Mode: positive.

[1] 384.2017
91.0543 Th, 60 C7H7+;
93.0700 Th, 47 C7H9+;
105.0700 Th, 77 C8H9+;
119.0856 Th, 82 C9H11+;
131.0855 Th, 49 C10H11+;
143.0856 Th, 42 C11H11+;
145.1013 Th, 75 C11H13+;
147.1169 Th, 100 C11H15+;
157.1014 Th, 44 C12H13+;
159.1170 Th, 48 C12H15+;
169.1012 Th, 55 C13H13+;
183.1167 Th, 42 C14H15+;
187.1119 Th, 63 C13H15O+;
205.1225 Th, 68 C13H17O2+;
229.1227 Th, 55;
243.1386 Th, 47 C16H19O2+;
257.1173 Th, 41 C16H17O3+;
271.1331 Th, 46 C17H19O3+;
289.1437 Th, 72 C17H21O4+ (C2H9NO3 lost);
299.1994 Th, 46;
303.1593 Th, 44 C18H23O4+ (CH7NO3 lost);
307.1540 Th, 46 C17H23O5+ (C2H7NO2 lost);
317.1382 Th, 59 C18H21O5+ (CH9NO2 lost);
321.1696 Th, 54 C18H25O5+ (CH5NO2 lost);
335.1490 Th, 81 C18H23O6+ (CH7NO lost);
349.1643 Th, 99 C19H25O6+ (H2O + NH3 lost);
349.2016 Th, 53;
367.1749 Th, 65 C19H27O7+ (NH3 lost)
ID: Ion C19H30NO7+, likely [M+NH4]+ of C19H26O7; structure open. This scan alone may not settle the call. Elutes at 8.0 min.

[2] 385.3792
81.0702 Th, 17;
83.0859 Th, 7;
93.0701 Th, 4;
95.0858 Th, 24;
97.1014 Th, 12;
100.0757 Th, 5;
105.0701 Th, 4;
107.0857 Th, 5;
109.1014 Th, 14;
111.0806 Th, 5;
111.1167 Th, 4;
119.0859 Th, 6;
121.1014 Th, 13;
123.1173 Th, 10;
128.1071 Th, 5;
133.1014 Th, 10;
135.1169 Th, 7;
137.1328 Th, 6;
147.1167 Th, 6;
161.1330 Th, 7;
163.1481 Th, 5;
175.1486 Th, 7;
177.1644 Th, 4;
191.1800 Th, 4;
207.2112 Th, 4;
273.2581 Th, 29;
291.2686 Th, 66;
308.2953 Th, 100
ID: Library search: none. Formula candidates: C23H49N2O2+, score 0.53. The first would be C23H48N2O2 as [M+H]+. Under C23H49N2O2+: main product ions: 308.2953 C20H38NO+, 207.2112 C15H27+, 177.1644 C13H21+, 175.1486 C13H19+, 163.1481 C12H19+, 161.1330 C12H17+, 147.1167 C11H15+, 137.1328 C10H17+, 135.1169 C10H15+, 133.1014 C10H13+, 128.1071 C7H14NO+, 123.1173 C9H15+, 121.1014 C9H13+, 119.0859 C9H11+, 111.1167 C8H15+, 111.0806 C7H11O+, 109.1014 C8H13+, 107.0857 C8H11+, 105.0701 C8H9+, 100.0757 C5H10NO+, 97.1014 C7H13+, 95.0858 C7H11+, 93.0701 C7H9+, 83.0859 C6H11+, 81.0702 C6H9+. Elutes at 11.1 min.

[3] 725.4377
91.0545 Th, 5 C7H7+;
95.0496 Th, 5 C6H7O+;
105.0702 Th, 3;
107.0858 Th, 8 C8H11+;
109.0651 Th, 4 C7H9O+;
121.0648 Th, 4 C8H9O+;
124.1123 Th, 83 C8H14N+;
133.0648 Th, 3;
133.1013 Th, 3;
135.0806 Th, 72 C9H11O+;
148.1121 Th, 4 C10H14N+;
150.1280 Th, 34 C10H16N+;
156.1021 Th, 4 C8H14NO2+;
162.1278 Th, 16 C11H16N+;
163.1358 Th, 9 C11H17N+•;
176.1439 Th, 4 C12H18N+;
216.1753 Th, 3;
230.1907 Th, 5 C16H24N+;
258.1855 Th, 25 C17H24NO+;
276.1964 Th, 11 C17H26NO2+;
707.4235 Th, 4;
725.4388 Th, 100 precursor
ID: Tentative composition C41H61N2O9+. Another ion of the same compound would help confirm this. Elutes at 7.7 min.

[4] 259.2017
83.0857 Th, 3;
88.0759 Th, 4 C4H10NO+;
100.1122 Th, 77 C6H14N+;
111.0442 Th, 7 C6H7O2+;
114.0915 Th, 17 C6H12NO+;
115.0755 Th, 2;
117.1388 Th, 7 C6H17N2+;
185.0926 Th, 3;
209.1652 Th, 22 C12H21N2O+ (CH6O2 lost);
210.1493 Th, 5 C12H20NO2+ (CH7NO lost);
217.1186 Th, 19;
227.1758 Th, 9 C12H23N2O2+ (CH4O lost);
259.2026 Th, 100 precursor
ID: [M+H]+ of C13H26N2O3; a weak lead is 7-(6-aminohexylamino)-7-oxoheptanoic acid, NCCCCCCNC(=O)CCCCCC(=O)O or something close to it. Likely class: Fatty Acyls. Elutes at 2.8 min.
Chance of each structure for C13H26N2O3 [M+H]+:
7-(6-aminohexylamino)-7-oxoheptanoic acid, NCCCCCCNC(=O)CCCCCC(=O)O: 0.27
methyl 6-(6-aminohexylamino)-6-oxohexanoate, COC(=O)CCCCC(=O)NCCCCCCN: 0.04
none of these: 0.69

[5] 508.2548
79.0545 Th, 15 C6H7+;
81.0702 Th, 18 C6H9+;
93.0700 Th, 25 C7H9+;
95.0493 Th, 17 C6H7O+;
95.0856 Th, 22 C7H11+;
105.0700 Th, 15 C8H9+;
107.0857 Th, 24 C8H11+;
109.0649 Th, 22 C7H9O+;
109.1015 Th, 16 C8H13+;
119.0857 Th, 27 C9H11+;
121.1014 Th, 20 C9H13+;
123.0807 Th, 20 C8H11O+;
133.1013 Th, 25 C10H13+;
135.0805 Th, 23 C9H11O+;
139.0157 Th, 100;
140.0192 Th, 17;
145.1012 Th, 17 C11H13+;
149.0961 Th, 15 C10H13O+;
159.0810 Th, 19 C11H11O+;
159.1170 Th, 18 C12H15+;
185.0962 Th, 16 C13H13O+;
187.1113 Th, 17 C13H15O+;
201.0346 Th, 38;
308.2302 Th, 37;
413.1922 Th, 18;
459.2003 Th, 26;
473.2068 Th, 18;
491.2217 Th, 17
ID: Tentative composition C26H38NO9+. Another ion of the same compound would help confirm this. Elutes at 8.7 min.

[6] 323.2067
87.0442 Th, 11 C4H7O2+;
89.0598 Th, 5 C4H9O2+;
101.0599 Th, 100 C5H9O2+;
129.0911 Th, 5 C7H13O2+;
145.1014 Th, 5 C11H13+;
157.1015 Th, 5 C12H13+;
159.1171 Th, 5 C12H15+;
161.0962 Th, 4 C11H13O+;
171.1171 Th, 5 C13H15+;
185.0961 Th, 6;
189.0913 Th, 5;
199.1122 Th, 6;
203.1068 Th, 7;
217.0865 Th, 4;
217.1226 Th, 8;
227.1068 Th, 5;
231.1007 Th, 4;
231.1377 Th, 5;
245.1171 Th, 9;
259.1330 Th, 7;
263.1300 Th, 4;
273.1133 Th, 4;
277.1447 Th, 5;
287.1286 Th, 5;
291.1318 Th, 5;
305.1398 Th, 9;
305.1758 Th, 4;
306.1375 Th, 4
ID: Tentative composition C15H31O7+. Another ion of the same compound would help confirm this. Elutes at 5.5 min.

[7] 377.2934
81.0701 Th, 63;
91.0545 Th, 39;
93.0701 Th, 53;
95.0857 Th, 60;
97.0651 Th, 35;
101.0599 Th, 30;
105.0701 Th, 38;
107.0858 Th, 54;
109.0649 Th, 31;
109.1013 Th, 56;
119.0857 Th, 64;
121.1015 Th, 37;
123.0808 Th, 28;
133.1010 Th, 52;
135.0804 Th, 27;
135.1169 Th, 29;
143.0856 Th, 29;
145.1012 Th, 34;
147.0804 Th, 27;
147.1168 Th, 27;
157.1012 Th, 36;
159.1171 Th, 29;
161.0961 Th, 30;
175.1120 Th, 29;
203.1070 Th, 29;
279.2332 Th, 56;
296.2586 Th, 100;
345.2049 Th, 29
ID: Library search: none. No confident formula. Fragments with one fitting formula: 159.1171 C12H15+, 157.1012 C12H13+, 147.1168 C11H15+, 145.1012 C11H13+, 143.0856 C11H11+, 135.1169 C10H15+, 135.0804 C9H11O+, 133.1010 C10H13+, 123.0808 C8H11O+, 121.1015 C9H13+, 119.0857 C9H11+, 109.1013 C8H13+, 109.0649 C7H9O+, 107.0858 C8H11+, 105.0701 C8H9+, 101.0599 C5H9O2+, 97.0651 C6H9O+, 95.0857 C7H11+, 93.0701 C7H9+, 91.0545 C7H7+, 81.0701 C6H9+. Commonly read as 91.0545 (benzyl or tropylium), though other structures fit. Elutes at 10.4 min.

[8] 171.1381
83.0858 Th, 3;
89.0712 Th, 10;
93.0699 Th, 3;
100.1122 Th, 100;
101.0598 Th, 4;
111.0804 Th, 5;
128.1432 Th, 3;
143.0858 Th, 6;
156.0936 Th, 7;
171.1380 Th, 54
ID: Ion C10H19O2+, likely [M+H]+ of C10H18O2; structure open. Much of the strong signal is not assigned to this ion. Elutes at 9.8 min.

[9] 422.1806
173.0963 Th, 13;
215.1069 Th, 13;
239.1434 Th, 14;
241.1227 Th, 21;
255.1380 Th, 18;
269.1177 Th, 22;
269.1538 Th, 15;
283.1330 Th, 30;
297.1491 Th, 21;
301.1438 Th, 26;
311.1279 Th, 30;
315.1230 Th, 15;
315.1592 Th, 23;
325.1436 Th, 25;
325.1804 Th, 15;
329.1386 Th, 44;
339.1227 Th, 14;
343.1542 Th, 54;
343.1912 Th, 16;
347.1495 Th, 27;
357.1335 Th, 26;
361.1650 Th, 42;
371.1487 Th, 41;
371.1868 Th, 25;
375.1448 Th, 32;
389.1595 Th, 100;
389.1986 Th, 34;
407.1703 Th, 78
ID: Reads as metal adduct ion. Elutes at 6.2 min.

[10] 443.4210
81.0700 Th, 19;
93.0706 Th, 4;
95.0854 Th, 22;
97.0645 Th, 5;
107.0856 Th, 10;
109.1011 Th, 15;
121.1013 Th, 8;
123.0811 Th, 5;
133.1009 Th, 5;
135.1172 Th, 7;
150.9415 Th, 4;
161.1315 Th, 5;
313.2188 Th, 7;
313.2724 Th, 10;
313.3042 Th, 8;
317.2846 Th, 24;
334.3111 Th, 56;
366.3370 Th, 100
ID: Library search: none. Formula candidates: C26H55N2O3+, score 0.46. Fragments with one fitting formula: 135.1172 C10H15+, 133.1009 C10H13+, 121.1013 C9H13+, 109.1011 C8H13+, 107.0856 C8H11+, 95.0854 C7H11+, 81.0700 C6H9+. Elutes at 11.1 min.

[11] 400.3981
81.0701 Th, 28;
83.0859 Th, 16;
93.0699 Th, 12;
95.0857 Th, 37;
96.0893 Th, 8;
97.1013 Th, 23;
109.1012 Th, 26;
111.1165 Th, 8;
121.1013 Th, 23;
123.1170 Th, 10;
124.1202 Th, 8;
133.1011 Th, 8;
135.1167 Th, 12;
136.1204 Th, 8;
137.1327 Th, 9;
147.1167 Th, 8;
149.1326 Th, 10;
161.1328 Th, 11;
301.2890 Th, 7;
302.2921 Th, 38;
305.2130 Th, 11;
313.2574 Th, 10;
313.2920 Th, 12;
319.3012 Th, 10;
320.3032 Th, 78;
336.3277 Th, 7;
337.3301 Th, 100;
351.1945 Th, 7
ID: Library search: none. No confident formula. Fragments with one fitting formula: 161.1328 C12H17+, 149.1326 C11H17+, 147.1167 C11H15+, 137.1327 C10H17+, 135.1167 C10H15+, 133.1011 C10H13+, 123.1170 C9H15+, 121.1013 C9H13+, 111.1165 C8H15+, 109.1012 C8H13+, 97.1013 C7H13+, 95.0857 C7H11+, 93.0699 C7H9+, 83.0859 C6H11+, 81.0701 C6H9+. Elutes at 10.8 min.

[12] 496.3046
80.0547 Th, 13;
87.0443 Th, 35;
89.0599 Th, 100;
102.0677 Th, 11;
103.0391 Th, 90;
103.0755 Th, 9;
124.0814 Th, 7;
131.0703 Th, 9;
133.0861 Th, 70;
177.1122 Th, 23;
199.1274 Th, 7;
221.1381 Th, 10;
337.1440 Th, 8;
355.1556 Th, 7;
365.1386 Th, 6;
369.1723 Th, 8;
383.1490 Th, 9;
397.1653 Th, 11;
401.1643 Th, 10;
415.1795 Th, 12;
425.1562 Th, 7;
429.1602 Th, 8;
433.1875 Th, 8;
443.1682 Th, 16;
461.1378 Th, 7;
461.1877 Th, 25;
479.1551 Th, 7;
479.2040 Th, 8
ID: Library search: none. Formula candidates: C23H47NO8P+, score 0.13. Fragments with one fitting formula: 133.0861 C6H13O3+, 131.0703 C6H11O3+, 103.0755 C5H11O2+, 103.0391 C4H7O3+, 89.0599 C4H9O2+, 87.0443 C4H7O2+. Commonly read as 133.0861 (polyethylene glycol unit), 89.0599 (polyethylene glycol unit), though other structures fit. Elutes at 5.4 min.

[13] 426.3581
79.0546 Th, 6 C6H7+;
81.0701 Th, 35 C6H9+;
83.0857 Th, 9 C6H11+;
85.1014 Th, 19 C6H13+;
89.0598 Th, 100;
93.0701 Th, 8 C7H9+;
95.0856 Th, 43 C7H11+;
97.1013 Th, 6 C7H13+;
99.0442 Th, 8 C5H7O2+;
107.0855 Th, 9 C8H11+;
109.0651 Th, 6 C7H9O+;
109.1013 Th, 22 C8H13+;
119.0855 Th, 8 C9H11+;
121.1012 Th, 9 C9H13+;
123.1168 Th, 9 C9H15+;
133.0861 Th, 43;
133.1010 Th, 8 C10H13+;
135.1167 Th, 6 C10H15+;
137.1327 Th, 6 C10H17+;
147.1168 Th, 6 C11H15+;
177.1122 Th, 11;
215.2011 Th, 7 C13H27O2+;
283.1753 Th, 12;
297.2217 Th, 9;
307.2634 Th, 97 C20H35O2+;
377.1980 Th, 7;
409.3158 Th, 14;
426.3582 Th, 64 precursor
ID: Tentative composition C25H48NO4+. Elutes at 9.9 min.

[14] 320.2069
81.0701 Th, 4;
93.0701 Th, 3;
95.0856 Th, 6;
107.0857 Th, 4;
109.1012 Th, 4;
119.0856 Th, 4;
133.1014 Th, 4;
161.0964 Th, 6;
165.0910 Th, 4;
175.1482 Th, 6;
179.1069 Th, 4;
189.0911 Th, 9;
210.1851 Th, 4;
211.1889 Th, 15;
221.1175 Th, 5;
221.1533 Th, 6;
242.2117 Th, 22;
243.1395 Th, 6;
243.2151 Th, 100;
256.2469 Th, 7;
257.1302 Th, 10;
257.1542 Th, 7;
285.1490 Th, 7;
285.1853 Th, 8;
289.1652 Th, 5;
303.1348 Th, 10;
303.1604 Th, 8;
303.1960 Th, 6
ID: Tentative composition C15H30NO6+. The call may need more than this one scan. Much of the strong signal is not assigned to this ion. Elutes at 9.2 min.

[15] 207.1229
87.0806 Th, 11 C5H11O+;
131.0704 Th, 100 C6H11O3+ (C3H8O2 lost);
147.0804 Th, 4;
161.0963 Th, 3
ID: Tentative composition C9H19O5+. Elutes at 3.8 min.
Chance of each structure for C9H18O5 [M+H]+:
2-(2-hydroxypropoxy)propyl 2-hydroxypropanoate, CC(O)COC(C)COC(=O)C(C)O: 0.13
CC(O)COCC(C)OC(=O)C(C)O (in silico): 0.05
none of these: 0.82

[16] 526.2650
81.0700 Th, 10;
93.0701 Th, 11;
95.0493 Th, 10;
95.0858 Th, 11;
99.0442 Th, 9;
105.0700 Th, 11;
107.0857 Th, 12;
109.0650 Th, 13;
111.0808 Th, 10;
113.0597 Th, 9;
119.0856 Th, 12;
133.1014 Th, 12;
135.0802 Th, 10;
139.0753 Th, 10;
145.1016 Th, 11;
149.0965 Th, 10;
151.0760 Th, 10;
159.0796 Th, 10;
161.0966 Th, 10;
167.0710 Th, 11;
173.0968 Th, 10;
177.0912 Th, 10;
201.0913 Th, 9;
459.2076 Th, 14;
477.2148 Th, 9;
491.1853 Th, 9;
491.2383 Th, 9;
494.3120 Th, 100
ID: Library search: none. No confident formula. Fragments with one fitting formula: 151.0760 C9H11O2+, 149.0965 C10H13O+, 145.1016 C11H13+, 135.0802 C9H11O+, 133.1014 C10H13+, 119.0856 C9H11+, 113.0597 C6H9O2+, 111.0808 C7H11O+, 109.0650 C7H9O+, 107.0857 C8H11+, 105.0700 C8H9+, 99.0442 C5H7O2+, 95.0858 C7H11+, 95.0493 C6H7O+, 93.0701 C7H9+, 81.0700 C6H9+. Elutes at 7.8 min.

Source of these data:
Source given for the study: Ocean Environmental Samples
Mass spectrometer: Q Exactive
Method: Q Exactive
Data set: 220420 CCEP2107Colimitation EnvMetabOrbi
